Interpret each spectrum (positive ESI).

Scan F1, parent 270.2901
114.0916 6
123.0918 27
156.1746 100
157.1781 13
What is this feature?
Ion formula probably C16H36N3+. Estimated probability 0.61. RT = 34 s.
Annotated peaks: 156.1746 = C10H22N+

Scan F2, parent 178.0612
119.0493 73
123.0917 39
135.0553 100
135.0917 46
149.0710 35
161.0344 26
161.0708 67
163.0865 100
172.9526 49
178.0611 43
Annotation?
Likely formula C8H7N3O2 ([M+H]+, ion C8H8N3O2+). RT = 35 s

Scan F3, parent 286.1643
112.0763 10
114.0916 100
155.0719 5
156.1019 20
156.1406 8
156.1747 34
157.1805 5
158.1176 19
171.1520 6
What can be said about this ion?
Tentative formulas, best first: C14H24NO5+ (74% of fragment height). Assuming C14H24NO5+: fragments: 158.1176 C8H16NO2+, 156.1747 C10H22N+, 156.1406 C9H18NO+, 156.1019 C8H14NO2+, 114.0916 C6H12NO+, 112.0763 C6H10NO+. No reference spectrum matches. RT = 35 s

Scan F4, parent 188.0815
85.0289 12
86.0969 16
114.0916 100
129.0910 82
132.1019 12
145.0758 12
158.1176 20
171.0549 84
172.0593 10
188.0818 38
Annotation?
Ion formula probably C10H10N3O+. A better scan would help confirm this. Some main peaks are unassigned, so the spectrum may be mixed. RT = 38 s

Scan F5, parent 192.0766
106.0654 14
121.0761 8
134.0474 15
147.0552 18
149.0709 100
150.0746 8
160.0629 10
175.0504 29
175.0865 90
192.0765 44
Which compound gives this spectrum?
Likely formula C9H9N3O2 ([M+H]+, ion C9H10N3O2+). Estimated probability 0.88. RT = 38 s.
Annotated peaks: 192.0765 = C9H10N3O2+ precursor; 175.0504 = C9H7N2O2+; 149.0709 = C8H9N2O+; 147.0552 = C8H7N2O+; 121.0761 = C7H9N2+; 106.0654 = C7H8N+

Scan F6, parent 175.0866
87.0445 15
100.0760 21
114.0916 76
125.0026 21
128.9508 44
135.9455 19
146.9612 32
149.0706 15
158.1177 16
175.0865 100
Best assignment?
Formula: undetermined. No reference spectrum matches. RT = 38 s

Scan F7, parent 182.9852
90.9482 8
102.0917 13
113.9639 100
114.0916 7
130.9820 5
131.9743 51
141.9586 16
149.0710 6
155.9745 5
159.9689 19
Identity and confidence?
Reads as inorganic or metal-containing ion. Estimated probability 0.80. RT = 39 s

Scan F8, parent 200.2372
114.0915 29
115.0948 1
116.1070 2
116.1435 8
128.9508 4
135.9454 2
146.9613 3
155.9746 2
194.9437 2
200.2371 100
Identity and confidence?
Ion formula probably C13H30N+. RT = 40 s

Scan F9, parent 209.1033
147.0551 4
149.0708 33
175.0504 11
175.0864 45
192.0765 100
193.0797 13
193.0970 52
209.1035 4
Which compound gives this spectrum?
Likely formula C9H12N4O2 ([M+H]+, ion C9H13N4O2+). Estimated probability 0.72. RT = 40 s.
Annotated peaks: 209.1035 = C9H13N4O2+ precursor; 192.0765 = C9H10N3O2+; 149.0708 = C8H9N2O+; 147.0551 = C8H7N2O+
Chance of each structure for C9H12N4O2 [M+H]+: [3-(carbamoylamino)-4-methylphenyl]urea, Cc1ccc(NC(N)=O)cc1NC(N)=O 0.41; [3-(carbamoylamino)-2-methylphenyl]urea, Cc1c(NC(N)=O)cccc1NC(N)=O 0.03; other 0.56

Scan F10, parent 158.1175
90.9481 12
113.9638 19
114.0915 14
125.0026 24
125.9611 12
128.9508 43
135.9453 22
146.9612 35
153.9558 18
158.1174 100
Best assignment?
Composition C8H16NO2+; not identified further. A better scan would help confirm this. Some main peaks are unassigned, so the spectrum may be mixed. RT = 41 s

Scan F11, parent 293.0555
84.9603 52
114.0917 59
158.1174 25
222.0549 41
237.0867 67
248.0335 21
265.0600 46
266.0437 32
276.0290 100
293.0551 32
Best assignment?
Reads as iron adduct ion (FeC10H18N2O3Na+). A better scan would help confirm this. Estimated probability 0.76. RT = 41 s

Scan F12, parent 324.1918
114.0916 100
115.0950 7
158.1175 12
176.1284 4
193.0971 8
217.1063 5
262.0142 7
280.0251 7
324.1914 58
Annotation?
Likely formula C16H25N3O4 ([M+H]+, ion C16H26N3O4+). Estimated probability 0.89. RT = 43 s.
Annotated peaks: 324.1914 = C16H26N3O4+ precursor; 193.0971 = C10H13N2O2+; 176.1284 = C8H18NO3+; 158.1175 = C8H16NO2+; 114.0916 = C6H12NO+

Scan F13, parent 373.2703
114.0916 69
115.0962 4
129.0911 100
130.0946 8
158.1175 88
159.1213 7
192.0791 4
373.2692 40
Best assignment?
Tentative formulas, best first: C19H37N2O5+ (76% of fragment height). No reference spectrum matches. RT = 44 s

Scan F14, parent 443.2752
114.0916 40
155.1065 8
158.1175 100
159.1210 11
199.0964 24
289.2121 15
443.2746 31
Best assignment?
Tentative formulas, best first: C22H39N2O7+ (90% of fragment height). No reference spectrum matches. RT = 44 s

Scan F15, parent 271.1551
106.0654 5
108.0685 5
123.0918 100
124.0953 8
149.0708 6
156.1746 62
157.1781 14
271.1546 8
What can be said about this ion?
Likely formula C15H18N4O ([M+H]+, ion C15H19N4O+). Estimated probability 0.70. RT = 44 s.
Annotated peaks: 271.1546 = C15H19N4O+ precursor; 149.0708 = C8H9N2O+; 123.0918 = C7H11N2+; 106.0654 = C7H8N+
Chance of each structure for C15H18N4O [M+H]+: 1,3-bis(5-amino-2-methylphenyl)urea, Cc1ccc(N)cc1NC(=O)Nc1cc(N)ccc1C 0.45; 1,3-bis(3-amino-4-methylphenyl)urea, Cc1ccc(NC(=O)Nc2ccc(C)c(N)c2)cc1N 0.05; 1,3-bis(3-amino-2-methylphenyl)urea, Cc1c(N)cccc1NC(=O)Nc1cccc(N)c1C 0.03; other 0.47

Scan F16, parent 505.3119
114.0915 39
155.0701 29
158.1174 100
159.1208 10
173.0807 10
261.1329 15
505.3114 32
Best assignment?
Ion formula probably C24H45N2O9+. Estimated probability 0.50. RT = 45 s.
Annotated peaks: 505.3114 = C24H45N2O9+ precursor; 261.1329 = C12H21O6+; 173.0807 = C8H13O4+; 158.1174 = C8H16NO2+; 114.0915 = C6H12NO+

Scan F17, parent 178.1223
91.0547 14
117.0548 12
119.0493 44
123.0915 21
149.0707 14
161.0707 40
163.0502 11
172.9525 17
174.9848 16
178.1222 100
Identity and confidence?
Composition C11H16NO+; not identified further. A better scan would help confirm this. RT = 45 s

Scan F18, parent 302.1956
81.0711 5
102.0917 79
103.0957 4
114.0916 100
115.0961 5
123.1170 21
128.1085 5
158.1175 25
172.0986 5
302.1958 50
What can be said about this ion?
Likely formula C15H27NO5 ([M+H]+, ion C15H28NO5+). A better scan would help confirm this. Estimated probability 0.76. RT = 45 s.
Annotated peaks: 302.1958 = C15H28NO5+ precursor; 172.0986 = C8H14NO3+; 158.1175 = C8H16NO2+; 128.1085 = C7H14NO+; 123.1170 = C9H15+; 114.0916 = C6H12NO+; 102.0917 = C5H12NO+; 81.0711 = C6H9+
Chance of each structure for C15H27NO5 [M+H]+: CC1(C)CC(O)CC(C)(C)N1CCOC(=O)CCC(=O)O 0.42; other 0.58

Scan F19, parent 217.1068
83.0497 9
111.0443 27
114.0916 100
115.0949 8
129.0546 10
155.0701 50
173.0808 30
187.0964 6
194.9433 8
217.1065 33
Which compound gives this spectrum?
Ion formula probably C10H17O5+. Likely class: Carboxylic acids and derivatives. Estimated probability 0.78. RT = 46 s.
Annotated peaks: 217.1065 = C10H17O5+ precursor; 187.0964 = C9H15O4+; 173.0808 = C8H13O4+; 129.0546 = C6H9O3+; 111.0443 = C6H7O2+; 83.0497 = C5H7O+

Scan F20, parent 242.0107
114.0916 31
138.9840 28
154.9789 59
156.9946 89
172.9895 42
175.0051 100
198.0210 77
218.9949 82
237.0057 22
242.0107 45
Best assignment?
Reads as iron adduct ion (FeC8H12NO4+). Estimated probability 0.91. RT = 46 s

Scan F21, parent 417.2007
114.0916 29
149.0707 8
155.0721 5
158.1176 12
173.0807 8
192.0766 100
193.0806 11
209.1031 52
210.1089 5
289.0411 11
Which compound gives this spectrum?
Ion formula probably C18H25N8O4+. Another ion of the same compound would help confirm this. Estimated probability 0.76. RT = 48 s.
Annotated peaks: 289.0411 = C9H5N8O4+; 209.1031 = C9H13N4O2+; 192.0766 = C9H10N3O2+; 158.1176 = C8H16NO2+; 149.0707 = C8H9N2O+; 114.0916 = C6H12NO+

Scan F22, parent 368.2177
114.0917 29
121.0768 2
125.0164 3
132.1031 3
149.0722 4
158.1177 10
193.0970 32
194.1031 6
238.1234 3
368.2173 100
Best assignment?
Ion formula probably C18H30N3O5+. Estimated probability 0.59. RT = 48 s.
Annotated peaks: 368.2173 = C18H30N3O5+ precursor; 238.1234 = C16H16NO+; 193.0970 = C10H13N2O2+; 158.1177 = C8H16NO2+; 149.0722 = C8H9N2O+; 132.1031 = C6H14NO2+; 121.0768 = C7H9N2+; 114.0917 = C6H12NO+

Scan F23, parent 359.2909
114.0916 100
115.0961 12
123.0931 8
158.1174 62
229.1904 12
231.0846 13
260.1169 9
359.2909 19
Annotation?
Tentative formulas, best first: C19H39N2O4+ (62% of fragment height). The first would be C19H38N2O4 as [M+H]+. Assuming C19H39N2O4+: main product ions: 229.1904 C12H25N2O2+, 158.1174 C8H16NO2+, 123.0931 C7H11N2+, 114.0916 C6H12NO+. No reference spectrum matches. RT = 49 s

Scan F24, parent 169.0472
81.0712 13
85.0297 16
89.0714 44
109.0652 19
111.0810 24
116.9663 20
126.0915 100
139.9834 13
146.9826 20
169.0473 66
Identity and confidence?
Ion formula probably C6H10NaO4+. Some main peaks are unassigned, so the spectrum may be mixed. RT = 49 s

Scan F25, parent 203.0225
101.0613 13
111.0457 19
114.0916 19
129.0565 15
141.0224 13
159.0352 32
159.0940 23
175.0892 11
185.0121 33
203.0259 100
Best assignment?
Precursor loses H2O to 185.0121. Formula: undetermined. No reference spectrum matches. RT = 51 s

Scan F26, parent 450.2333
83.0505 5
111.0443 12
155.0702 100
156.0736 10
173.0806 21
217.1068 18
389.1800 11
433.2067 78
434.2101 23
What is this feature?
Likely 1,4,7,14,17,20-hexaoxacyclohexacosane-8,13,21,26-tetrone, O=C1CCCCC(=O)OCCOCCOC(=O)CCCCC(=O)OCCOCCO1 (C20H32O10, [M+NH4]+). Estimated probability 0.74. RT = 53 s.
Annotated peaks: 433.2067 = C20H33O10+; 389.1800 = C18H29O9+; 217.1068 = C10H17O5+; 173.0806 = C8H13O4+; 111.0443 = C6H7O2+; 83.0505 = C5H7O+
Chance of each structure for C20H32O10 [M+NH4]+: 1,4,7,14,17,20-hexaoxacyclohexacosane-8,13,21,26-tetrone, O=C1CCCCC(=O)OCCOCCOC(=O)CCCCC(=O)OCCOCCO1 0.74; other 0.26

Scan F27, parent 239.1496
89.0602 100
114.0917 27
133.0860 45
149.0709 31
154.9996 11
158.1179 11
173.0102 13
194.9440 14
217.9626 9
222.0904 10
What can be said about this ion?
Likely formula C10H22O6 ([M+H]+, ion C10H23O6+). Estimated probability 0.78. RT = 54 s.
Annotated peaks: 133.0860 = C6H13O3+; 89.0602 = C4H9O2+
Chance of each structure for C10H22O6 [M+H]+: pentaethylene glycol, OCCOCCOCCOCCOCCO 0.43; other 0.57

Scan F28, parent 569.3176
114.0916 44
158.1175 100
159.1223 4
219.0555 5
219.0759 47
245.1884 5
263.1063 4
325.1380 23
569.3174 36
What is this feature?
Ion formula probably C27H45N4O9+. Estimated probability 0.50. RT = 54 s.
Annotated peaks: 569.3174 = C27H45N4O9+ precursor; 158.1175 = C8H16NO2+; 114.0916 = C6H12NO+

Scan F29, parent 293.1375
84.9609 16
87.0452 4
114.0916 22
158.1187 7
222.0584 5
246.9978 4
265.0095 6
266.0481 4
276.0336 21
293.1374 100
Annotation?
Fragments with one fitting formula: 87.0452 C4H7O2+. Formula: undetermined. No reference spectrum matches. RT = 55 s

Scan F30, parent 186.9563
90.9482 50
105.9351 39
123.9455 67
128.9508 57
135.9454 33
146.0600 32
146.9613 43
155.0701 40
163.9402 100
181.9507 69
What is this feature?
Reads as inorganic or metal-containing ion. Estimated probability 0.80. RT = 57 s

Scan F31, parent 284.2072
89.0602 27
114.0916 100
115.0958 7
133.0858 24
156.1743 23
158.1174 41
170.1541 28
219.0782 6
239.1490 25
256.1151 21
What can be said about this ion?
Ion formula probably C12H30NO6+. A better scan would help confirm this. Estimated probability 0.78. RT = 58 s.
Annotated peaks: 239.1490 = C10H23O6+; 170.1541 = C10H20NO+; 156.1743 = C10H22N+; 133.0858 = C6H13O3+; 89.0602 = C4H9O2+

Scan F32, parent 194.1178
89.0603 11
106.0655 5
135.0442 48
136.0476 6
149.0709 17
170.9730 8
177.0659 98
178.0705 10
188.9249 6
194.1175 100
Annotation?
Composition C11H16NO2+; not identified further. RT = 60 s

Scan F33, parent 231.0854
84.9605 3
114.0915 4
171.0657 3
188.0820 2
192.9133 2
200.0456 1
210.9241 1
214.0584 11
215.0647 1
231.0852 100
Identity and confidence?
Likely formula C9H12N4O2 ([M+Na]+, ion C9H12N4NaO2+). Estimated probability 0.83. RT = 60 s.
Annotated peaks: 231.0852 = C9H12N4NaO2+ precursor; 214.0584 = C9H9N3NaO2+; 200.0456 = C8H7N3NaO2+; 188.0820 = C8H11N3NaO+; 171.0657 = C7H8N4Na+; 114.0915 = C6H12NO+

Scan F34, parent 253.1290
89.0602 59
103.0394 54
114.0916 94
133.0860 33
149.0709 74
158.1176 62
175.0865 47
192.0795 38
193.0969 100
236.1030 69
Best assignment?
Precursor loses NH3 to 236.1030. Tentative formulas, best first: C11H17N4O3+ (93% of fragment height). The first would be C11H16N4O3 as [M+H]+. Assuming C11H17N4O3+: main product ions: 236.1030 C11H14N3O3+, 193.0969 C10H13N2O2+, 175.0865 C10H11N2O+, 158.1176 C8H16NO2+, 149.0709 C8H9N2O+, 114.0916 C6H12NO+, 103.0394 C4H7O3+. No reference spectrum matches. RT = 61 s

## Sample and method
Organism: Homo sapiens
Mass spectrometer: Q Exactive
Study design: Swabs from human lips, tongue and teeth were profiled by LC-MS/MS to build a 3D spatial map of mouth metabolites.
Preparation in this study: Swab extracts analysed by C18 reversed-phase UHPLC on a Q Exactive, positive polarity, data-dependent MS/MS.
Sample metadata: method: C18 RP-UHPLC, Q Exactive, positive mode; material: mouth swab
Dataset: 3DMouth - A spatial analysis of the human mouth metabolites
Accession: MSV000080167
